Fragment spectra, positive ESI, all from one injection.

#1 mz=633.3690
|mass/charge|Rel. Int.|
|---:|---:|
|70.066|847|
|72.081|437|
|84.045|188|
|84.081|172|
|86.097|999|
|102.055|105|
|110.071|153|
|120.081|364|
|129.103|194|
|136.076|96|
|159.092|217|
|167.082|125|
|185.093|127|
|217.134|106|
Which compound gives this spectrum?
Small ions: 167.082 C8H11N2O2+, 159.092 C10H11N2+, 136.076 C8H10NO+, 120.081 C8H10N+, 110.071 C5H8N3+, 102.055 C4H8NO2+, 86.097 C5H12N+, 84.081 C5H10N+, 84.045 C4H6NO+, 72.081 C4H10N+, 70.066 C4H8N+. Possible markers: 159.092 (tryptophan immonium), 120.081 (phenylalanine immonium), 110.071 (histidine immonium). Ranked ion formulas (unconfirmed): C41H49N2O4+, score 0.17; C33H53N4O6S+, score 0.12. Retention time: 209 s.

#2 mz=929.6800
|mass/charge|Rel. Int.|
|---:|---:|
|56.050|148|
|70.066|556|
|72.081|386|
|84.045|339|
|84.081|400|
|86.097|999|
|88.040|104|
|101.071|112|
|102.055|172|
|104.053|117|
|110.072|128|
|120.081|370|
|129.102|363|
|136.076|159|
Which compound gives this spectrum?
Small ions: 136.076 C8H10NO+, 120.081 C8H10N+, 110.072 C5H8N3+, 102.055 C4H8NO2+, 101.071 C4H9N2O+, 88.040 C3H6NO2+, 86.097 C5H12N+, 84.081 C5H10N+, 84.045 C4H6NO+, 72.081 C4H10N+, 70.066 C4H8N+, 56.050 C3H6N+. Possible markers: 136.076 (tyrosine immonium), 120.081 (phenylalanine immonium), 86.097 (leucine or isoleucine immonium). Retention time: 280 s.

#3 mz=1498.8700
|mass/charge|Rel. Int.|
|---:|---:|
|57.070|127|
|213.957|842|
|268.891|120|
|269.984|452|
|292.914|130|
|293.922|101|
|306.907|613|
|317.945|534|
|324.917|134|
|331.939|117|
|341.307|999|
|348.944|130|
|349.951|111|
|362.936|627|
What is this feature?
Small ions: 57.070 C4H9+. Retention time: 407 s.

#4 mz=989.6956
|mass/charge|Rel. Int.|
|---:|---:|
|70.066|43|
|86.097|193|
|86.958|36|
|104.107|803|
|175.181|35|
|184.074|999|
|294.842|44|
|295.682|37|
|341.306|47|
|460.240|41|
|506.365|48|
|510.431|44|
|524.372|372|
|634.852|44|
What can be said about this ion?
Small ions: 104.107 C5H14NO+, 86.097 C5H12N+. Possible markers: 104.107 (choline). Retention time: 420 s.

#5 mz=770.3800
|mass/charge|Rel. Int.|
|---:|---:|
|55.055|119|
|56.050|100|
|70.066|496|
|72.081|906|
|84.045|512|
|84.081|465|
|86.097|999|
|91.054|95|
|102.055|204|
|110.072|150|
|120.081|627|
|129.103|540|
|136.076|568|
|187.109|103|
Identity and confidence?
Small ions: 136.076 C8H10NO+, 120.081 C8H10N+, 110.072 C5H8N3+, 102.055 C4H8NO2+, 91.054 C7H7+, 86.097 C5H12N+, 84.081 C5H10N+, 84.045 C4H6NO+, 72.081 C4H10N+, 70.066 C4H8N+, 56.050 C3H6N+, 55.055 C4H7+. Possible markers: 136.076 (tyrosine immonium), 120.081 (phenylalanine immonium), 86.097 (leucine or isoleucine immonium). Retention time: 266 s.

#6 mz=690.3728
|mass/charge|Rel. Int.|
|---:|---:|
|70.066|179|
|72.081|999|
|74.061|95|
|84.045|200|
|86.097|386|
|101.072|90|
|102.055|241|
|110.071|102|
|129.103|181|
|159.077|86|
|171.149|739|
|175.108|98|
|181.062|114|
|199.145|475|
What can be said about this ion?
Small ions: 159.077 C6H11N2O3+, 110.071 C5H8N3+, 102.055 C4H8NO2+, 101.072 C4H9N2O+, 86.097 C5H12N+, 84.045 C4H6NO+, 74.061 C3H8NO+, 72.081 C4H10N+, 70.066 C4H8N+. Possible markers: 86.097 (leucine or isoleucine immonium), 84.045 (glutamate or glutamine fragment), 70.066 (proline immonium). Retention time: 117 s.

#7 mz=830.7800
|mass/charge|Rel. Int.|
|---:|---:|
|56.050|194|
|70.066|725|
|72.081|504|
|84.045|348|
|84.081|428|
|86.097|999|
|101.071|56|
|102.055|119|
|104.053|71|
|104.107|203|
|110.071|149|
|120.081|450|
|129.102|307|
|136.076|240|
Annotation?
Small ions: 136.076 C8H10NO+, 120.081 C8H10N+, 110.071 C5H8N3+, 104.107 C5H14NO+, 102.055 C4H8NO2+, 101.071 C4H9N2O+, 86.097 C5H12N+, 84.081 C5H10N+, 84.045 C4H6NO+, 72.081 C4H10N+, 70.066 C4H8N+, 56.050 C3H6N+. Possible markers: 136.076 (tyrosine immonium), 120.081 (phenylalanine immonium), 104.107 (choline). Retention time: 347 s.

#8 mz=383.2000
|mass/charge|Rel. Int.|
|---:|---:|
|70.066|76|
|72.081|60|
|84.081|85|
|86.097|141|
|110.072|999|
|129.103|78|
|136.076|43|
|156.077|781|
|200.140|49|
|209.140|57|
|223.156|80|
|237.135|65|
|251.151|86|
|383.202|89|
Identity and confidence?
Small ions: 156.077 C6H10N3O2+, 110.072 C5H8N3+, 86.097 C5H12N+, 84.081 C5H10N+, 72.081 C4H10N+, 70.066 C4H8N+. Possible markers: 110.072 (histidine immonium). Retention time: 19 s.

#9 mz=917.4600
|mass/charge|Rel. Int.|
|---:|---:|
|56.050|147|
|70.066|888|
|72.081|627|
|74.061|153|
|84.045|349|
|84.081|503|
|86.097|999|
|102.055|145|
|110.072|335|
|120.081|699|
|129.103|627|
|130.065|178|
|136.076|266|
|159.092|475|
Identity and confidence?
Small ions: 159.092 C10H11N2+, 136.076 C8H10NO+, 130.065 C9H8N+, 120.081 C8H10N+, 110.072 C5H8N3+, 102.055 C4H8NO2+, 86.097 C5H12N+, 84.081 C5H10N+, 84.045 C4H6NO+, 74.061 C3H8NO+, 72.081 C4H10N+, 70.066 C4H8N+, 56.050 C3H6N+. Possible markers: 159.092 (tryptophan immonium), 136.076 (tyrosine immonium), 130.065 (indole methylene). Retention time: 269 s.

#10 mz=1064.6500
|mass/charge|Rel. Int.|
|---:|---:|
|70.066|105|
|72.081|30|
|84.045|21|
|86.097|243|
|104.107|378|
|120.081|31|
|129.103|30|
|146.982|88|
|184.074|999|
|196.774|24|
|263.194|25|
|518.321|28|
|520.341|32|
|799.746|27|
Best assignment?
Small ions: 104.107 C5H14NO+, 86.097 C5H12N+, 70.066 C4H8N+. Possible markers: 104.107 (choline). Retention time: 370 s.

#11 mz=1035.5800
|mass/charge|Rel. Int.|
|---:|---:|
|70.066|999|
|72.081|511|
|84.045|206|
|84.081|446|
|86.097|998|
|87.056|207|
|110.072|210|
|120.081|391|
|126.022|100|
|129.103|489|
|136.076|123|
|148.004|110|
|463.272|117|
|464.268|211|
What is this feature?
Small ions: 136.076 C8H10NO+, 120.081 C8H10N+, 110.072 C5H8N3+, 87.056 C3H7N2O+, 86.097 C5H12N+, 84.081 C5H10N+, 84.045 C4H6NO+, 72.081 C4H10N+, 70.066 C4H8N+. Possible markers: 120.081 (phenylalanine immonium), 110.072 (histidine immonium), 86.097 (leucine or isoleucine immonium). Retention time: 256 s.

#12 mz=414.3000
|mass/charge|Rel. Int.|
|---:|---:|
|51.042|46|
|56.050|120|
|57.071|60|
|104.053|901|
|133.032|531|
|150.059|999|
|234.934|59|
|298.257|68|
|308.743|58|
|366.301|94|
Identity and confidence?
Small ions: 57.071 C4H9+, 56.050 C3H6N+. Retention time: 479 s.

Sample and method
Species: Mus musculus
Acquired on: Q Exactive
Extract: methanol-water (1:1)
Method: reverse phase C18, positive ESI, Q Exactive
Data set: ABX 3D Mouse Plates 1-16
Tags: 3DMouse
Accession: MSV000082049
